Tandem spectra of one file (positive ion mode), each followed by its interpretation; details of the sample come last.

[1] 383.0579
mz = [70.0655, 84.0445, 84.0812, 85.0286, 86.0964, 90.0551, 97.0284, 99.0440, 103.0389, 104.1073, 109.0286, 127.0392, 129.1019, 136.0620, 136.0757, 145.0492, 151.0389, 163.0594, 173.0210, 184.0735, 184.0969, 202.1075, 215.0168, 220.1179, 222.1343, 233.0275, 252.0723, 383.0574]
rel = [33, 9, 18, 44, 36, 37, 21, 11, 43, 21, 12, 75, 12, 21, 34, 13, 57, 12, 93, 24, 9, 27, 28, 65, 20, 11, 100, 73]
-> Small ions: 103.0389 C4H7O3+, 90.0551 C3H8NO2+, 85.0286 C4H5O2+. No formula scored well. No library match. Retention time: 0.7 min.

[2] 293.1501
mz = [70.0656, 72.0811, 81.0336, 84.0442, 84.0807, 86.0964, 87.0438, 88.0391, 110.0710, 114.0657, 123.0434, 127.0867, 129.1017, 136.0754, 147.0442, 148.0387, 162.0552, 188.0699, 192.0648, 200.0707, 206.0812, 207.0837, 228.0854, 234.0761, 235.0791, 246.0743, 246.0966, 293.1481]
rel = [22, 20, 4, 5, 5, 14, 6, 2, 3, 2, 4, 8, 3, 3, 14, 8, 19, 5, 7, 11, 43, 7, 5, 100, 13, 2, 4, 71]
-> Neutral losses: C3H9N to 234.0761. Small ions: 86.0964 C5H12N+, 72.0811 C4H10N+, 70.0656 C4H8N+. Formula candidates: C15H21N2O4+ (88% of fragment height). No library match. Retention time: 0.7 min.

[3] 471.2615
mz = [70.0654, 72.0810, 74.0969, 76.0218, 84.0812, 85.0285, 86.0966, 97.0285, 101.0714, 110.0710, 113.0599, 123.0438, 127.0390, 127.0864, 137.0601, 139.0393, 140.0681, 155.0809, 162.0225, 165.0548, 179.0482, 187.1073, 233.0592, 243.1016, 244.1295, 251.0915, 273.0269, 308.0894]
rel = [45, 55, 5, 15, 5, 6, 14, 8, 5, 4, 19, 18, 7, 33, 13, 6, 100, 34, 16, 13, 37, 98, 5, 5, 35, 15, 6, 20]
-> Small ions: 113.0599 C6H9O2+, 72.0810 C4H10N+, 70.0654 C4H8N+. No formula scored well. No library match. Retention time: 0.8 min.

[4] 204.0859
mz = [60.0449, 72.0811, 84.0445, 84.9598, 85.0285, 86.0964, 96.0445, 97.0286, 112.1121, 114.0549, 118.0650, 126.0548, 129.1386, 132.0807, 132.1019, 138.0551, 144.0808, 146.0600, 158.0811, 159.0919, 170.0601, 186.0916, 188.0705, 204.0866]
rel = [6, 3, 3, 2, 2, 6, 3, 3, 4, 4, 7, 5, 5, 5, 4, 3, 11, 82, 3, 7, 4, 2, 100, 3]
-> Ion formula C8H14NO5+; adduct and structure open. This scan alone may not settle the call. Some main peaks are unassigned, so the spectrum may be mixed. Retention time: 0.8 min.

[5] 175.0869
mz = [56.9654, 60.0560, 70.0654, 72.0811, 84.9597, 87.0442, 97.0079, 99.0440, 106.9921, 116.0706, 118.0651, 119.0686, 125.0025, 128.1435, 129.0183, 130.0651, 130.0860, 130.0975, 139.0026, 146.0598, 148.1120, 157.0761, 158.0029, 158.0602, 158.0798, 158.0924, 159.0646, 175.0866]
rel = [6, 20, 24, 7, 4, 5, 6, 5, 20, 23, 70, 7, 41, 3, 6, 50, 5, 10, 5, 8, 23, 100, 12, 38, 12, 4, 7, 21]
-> Neutral losses: NH3 to 158.0602, H2O to 157.0761, CH3NO to 130.0651. Main product ions: 157.0761 C10H9N2+, 118.0651 C8H8N+. Tentatively 2-amino-1-(1H-indol-3-yl)ethanone, NCC(=O)c1c[nH]c2ccccc12 (C10H10N2O, [M+H]+). (p = 0.61). Retention time: 0.8 min.
Possible structures for C10H10N2O [M+H]+ (probability): 2-amino-1-(1H-indol-3-yl)ethanone, NCC(=O)c1c[nH]c2ccccc12 61% | none of these 39%

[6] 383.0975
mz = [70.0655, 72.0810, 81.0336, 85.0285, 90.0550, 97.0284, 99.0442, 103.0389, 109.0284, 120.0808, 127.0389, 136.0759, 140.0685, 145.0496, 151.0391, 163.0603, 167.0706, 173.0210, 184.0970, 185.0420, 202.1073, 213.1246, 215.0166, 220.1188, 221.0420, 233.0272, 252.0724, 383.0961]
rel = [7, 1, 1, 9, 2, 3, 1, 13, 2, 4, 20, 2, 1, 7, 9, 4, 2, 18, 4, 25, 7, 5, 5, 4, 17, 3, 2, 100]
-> Small ions: 103.0389 C4H7O3+, 85.0285 C4H5O2+, 70.0655 C4H8N+. No formula scored well. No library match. Retention time: 0.8 min.

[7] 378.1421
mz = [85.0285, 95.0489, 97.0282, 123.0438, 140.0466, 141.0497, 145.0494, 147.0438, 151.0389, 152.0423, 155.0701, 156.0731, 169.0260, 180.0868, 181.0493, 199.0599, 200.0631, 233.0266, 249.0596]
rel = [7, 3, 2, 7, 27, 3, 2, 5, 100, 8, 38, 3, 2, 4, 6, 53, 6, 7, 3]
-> Small ions: 85.0285 C4H5O2+. Formula candidates: C14H25N3O7P+ (94% of fragment height). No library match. Retention time: 0.9 min.

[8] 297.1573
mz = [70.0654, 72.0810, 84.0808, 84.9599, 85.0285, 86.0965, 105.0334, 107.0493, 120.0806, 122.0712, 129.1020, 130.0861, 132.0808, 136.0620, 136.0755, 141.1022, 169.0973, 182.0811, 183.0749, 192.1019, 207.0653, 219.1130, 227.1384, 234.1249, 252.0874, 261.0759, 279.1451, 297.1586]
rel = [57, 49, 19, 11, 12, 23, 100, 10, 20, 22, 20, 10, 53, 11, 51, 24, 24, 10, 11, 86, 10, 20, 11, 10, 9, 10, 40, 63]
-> Small ions: 132.0808 C9H10N+, 72.0810 C4H10N+, 70.0654 C4H8N+. Formula candidates: C16H22N2NaO2+ (78% of fragment height). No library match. Retention time: 0.9 min.

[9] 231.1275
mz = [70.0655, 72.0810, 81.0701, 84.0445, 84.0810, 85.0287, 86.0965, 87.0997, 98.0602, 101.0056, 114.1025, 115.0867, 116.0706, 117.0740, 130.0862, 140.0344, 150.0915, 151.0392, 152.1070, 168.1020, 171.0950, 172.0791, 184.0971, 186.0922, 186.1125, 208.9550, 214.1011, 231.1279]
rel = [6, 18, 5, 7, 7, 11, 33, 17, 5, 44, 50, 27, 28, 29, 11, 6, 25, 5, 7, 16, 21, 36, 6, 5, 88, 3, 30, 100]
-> Neutral losses: NH3 to 214.1011. Best ion formula, uncertain: C9H19N4OS+. The call may need more than this one scan. (p = 0.84). Retention time: 1.0 min.
Possible structures for C9H18N4OS [M+H]+ (probability): CSC=CC(=O)NCCCCNC(=N)N (in silico) 12% | CSC=CC(=O)NC(=N)NCCCCN (in silico) 3% | none of these 85%

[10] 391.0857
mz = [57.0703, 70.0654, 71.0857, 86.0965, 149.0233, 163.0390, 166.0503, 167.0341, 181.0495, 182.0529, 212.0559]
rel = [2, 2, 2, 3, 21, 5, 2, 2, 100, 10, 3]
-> Fragments: 181.0495 C9H9O4+, 163.0390 C9H7O3+, 149.0233 C8H5O3+. Likely formula C15H18O12 ([M+H]+, ion C15H19O12+). (p = 0.89). Retention time: 1.0 min.
Possible structures for C15H18O12 [M+H]+ (probability): COc1cc(C(=O)OC(C(=O)O)C(O)C(O)C(O)C(=O)O)cc(OC)c1O (in silico) 16% | COc1cc(C(=O)O)cc(OC)c1OC(=O)C(O)C(O)C(O)C(O)C(=O)O (in silico) 4% | COC(=O)C(O)C(O)C(O)C(OC(=O)c1c(C)cc(O)c(O)c1O)C(=O)O 3% | none of these 77%

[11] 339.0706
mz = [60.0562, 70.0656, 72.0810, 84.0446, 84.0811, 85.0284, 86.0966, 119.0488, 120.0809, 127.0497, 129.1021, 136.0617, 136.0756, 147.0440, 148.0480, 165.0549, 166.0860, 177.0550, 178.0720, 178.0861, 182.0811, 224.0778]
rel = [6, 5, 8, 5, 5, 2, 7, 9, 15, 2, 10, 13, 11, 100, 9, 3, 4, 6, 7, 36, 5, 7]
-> Small ions: 136.0617 C5H6N5+, 120.0809 C8H10N+, 72.0810 C4H10N+. No formula scored well. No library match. Retention time: 1.1 min.

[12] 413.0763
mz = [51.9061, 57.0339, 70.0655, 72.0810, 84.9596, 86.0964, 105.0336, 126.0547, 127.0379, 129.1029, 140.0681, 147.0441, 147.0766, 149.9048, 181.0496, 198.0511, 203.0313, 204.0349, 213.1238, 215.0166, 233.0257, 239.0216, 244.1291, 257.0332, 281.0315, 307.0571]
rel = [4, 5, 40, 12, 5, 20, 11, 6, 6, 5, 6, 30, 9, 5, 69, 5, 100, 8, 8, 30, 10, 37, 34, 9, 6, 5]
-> Small ions: 86.0964 C5H12N+, 72.0810 C4H10N+, 70.0655 C4H8N+. No formula scored well. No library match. Retention time: 1.1 min.

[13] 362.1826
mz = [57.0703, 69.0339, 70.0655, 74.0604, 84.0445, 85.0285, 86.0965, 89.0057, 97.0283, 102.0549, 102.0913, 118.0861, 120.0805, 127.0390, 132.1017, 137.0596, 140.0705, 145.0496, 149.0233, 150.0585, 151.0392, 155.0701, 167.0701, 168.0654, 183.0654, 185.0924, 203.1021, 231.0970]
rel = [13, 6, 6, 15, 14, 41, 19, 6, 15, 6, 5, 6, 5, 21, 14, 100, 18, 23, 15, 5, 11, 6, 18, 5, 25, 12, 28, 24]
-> Small ions: 86.0965 C5H12N+, 85.0285 C4H5O2+, 74.0604 C3H8NO+. No formula scored well. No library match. Retention time: 1.1 min.

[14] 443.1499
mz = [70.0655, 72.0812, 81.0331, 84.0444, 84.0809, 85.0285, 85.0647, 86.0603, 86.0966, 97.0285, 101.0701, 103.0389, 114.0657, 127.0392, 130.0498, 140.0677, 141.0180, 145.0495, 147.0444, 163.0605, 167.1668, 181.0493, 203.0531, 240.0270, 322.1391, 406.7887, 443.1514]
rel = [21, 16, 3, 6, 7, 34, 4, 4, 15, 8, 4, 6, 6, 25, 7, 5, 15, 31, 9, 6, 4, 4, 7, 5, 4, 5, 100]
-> Small ions: 85.0285 C4H5O2+, 72.0812 C4H10N+, 70.0655 C4H8N+. No formula scored well. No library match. Retention time: 1.2 min.

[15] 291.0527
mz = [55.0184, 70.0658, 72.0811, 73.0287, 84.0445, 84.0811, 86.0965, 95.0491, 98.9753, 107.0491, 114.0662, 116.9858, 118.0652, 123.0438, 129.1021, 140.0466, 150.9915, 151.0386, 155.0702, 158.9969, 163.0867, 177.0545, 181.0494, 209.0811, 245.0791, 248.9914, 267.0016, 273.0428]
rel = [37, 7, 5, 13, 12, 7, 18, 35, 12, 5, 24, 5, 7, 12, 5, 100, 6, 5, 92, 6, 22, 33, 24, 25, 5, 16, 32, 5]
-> Small ions: 95.0491 C6H7O+, 86.0965 C5H12N+, 55.0184 C3H3O+. Formula candidates: C14H12ClN2O3+ (72% of fragment height). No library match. Retention time: 1.3 min.

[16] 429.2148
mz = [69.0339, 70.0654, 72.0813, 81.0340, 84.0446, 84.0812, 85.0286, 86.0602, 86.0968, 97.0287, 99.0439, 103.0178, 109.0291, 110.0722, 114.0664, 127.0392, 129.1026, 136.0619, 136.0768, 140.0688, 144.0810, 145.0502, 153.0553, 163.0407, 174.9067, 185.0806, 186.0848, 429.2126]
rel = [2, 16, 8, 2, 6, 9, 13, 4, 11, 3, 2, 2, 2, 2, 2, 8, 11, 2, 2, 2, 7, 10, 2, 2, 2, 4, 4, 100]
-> Small ions: 129.1026 C6H13N2O+, 85.0286 C4H5O2+, 70.0654 C4H8N+. No formula scored well. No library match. Retention time: 1.3 min.

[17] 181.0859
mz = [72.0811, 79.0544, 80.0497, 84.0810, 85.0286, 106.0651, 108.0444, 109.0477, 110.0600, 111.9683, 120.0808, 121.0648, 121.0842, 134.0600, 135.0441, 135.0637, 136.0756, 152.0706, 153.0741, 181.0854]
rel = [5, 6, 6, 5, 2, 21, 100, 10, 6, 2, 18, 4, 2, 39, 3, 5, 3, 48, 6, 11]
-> Small ions: 152.0706 C8H10NO2+, 108.0444 C6H6NO+, 106.0651 C7H8N+. No formula scored well. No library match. Retention time: 1.3 min.

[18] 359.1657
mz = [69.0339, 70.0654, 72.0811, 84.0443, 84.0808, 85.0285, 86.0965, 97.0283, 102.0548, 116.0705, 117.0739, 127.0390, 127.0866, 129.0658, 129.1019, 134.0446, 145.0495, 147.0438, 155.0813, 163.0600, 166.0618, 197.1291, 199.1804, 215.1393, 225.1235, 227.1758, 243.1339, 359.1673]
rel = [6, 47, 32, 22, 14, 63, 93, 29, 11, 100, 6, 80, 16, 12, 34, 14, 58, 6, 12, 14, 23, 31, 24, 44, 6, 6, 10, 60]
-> Assigned ions: 116.0705 C5H10NO2+, 86.0965 C5H12N+, 85.0285 C4H5O2+. Best ion formula, uncertain: C12H27N2O10+. (p = 0.75). Retention time: 1.4 min.

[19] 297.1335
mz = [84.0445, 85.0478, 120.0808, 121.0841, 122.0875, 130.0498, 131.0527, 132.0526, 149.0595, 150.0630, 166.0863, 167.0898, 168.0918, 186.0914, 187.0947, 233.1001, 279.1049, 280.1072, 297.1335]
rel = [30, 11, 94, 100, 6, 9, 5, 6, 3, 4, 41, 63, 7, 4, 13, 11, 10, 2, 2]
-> Small ions: 130.0498 C5H8NO3+, 120.0808 C8H10N+, 84.0445 C4H6NO+. No formula scored well. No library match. Retention time: 1.4 min.

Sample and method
Source: Mus musculus
MS platform: Q Exactive
Preparation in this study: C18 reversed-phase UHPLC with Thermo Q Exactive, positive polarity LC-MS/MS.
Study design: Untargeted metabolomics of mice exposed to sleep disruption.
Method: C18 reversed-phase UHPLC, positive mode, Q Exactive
Strain: C57BL/6N
Treatment: sleep disruption (group not specified)
Dataset: ONR MouseStudy
Tags: Sleep disruption
